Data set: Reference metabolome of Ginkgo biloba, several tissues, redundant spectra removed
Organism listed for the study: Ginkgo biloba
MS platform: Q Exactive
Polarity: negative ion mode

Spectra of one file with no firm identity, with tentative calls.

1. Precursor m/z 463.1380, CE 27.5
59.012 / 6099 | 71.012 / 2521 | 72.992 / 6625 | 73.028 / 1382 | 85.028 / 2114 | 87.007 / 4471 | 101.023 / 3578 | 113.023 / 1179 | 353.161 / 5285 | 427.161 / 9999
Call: C20H28ClO10-; most likely C20H28O10 as [M+Cl]-. No structure assigned.

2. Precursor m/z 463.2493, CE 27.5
293.117 / 960 | 295.134 / 1300 [C19H19O3-] | 307.097 / 1260 [C19H15O4-] | 322.123 / 1250 | 363.159 / 1440 | 364.168 / 9999 [C23H24O4-•] | 365.173 / 1010 | 378.184 / 1510 [C24H26O4-•] | 379.191 / 5068 [C24H27O4-] | 463.248 / 4050 [C29H35O5- (precursor)]
Call: Tentative composition C29H35O5-. Confidence 0.64.

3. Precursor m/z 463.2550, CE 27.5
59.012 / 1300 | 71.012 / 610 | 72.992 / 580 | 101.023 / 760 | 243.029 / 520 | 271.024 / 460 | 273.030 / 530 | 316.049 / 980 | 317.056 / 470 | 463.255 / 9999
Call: No confident match or formula.
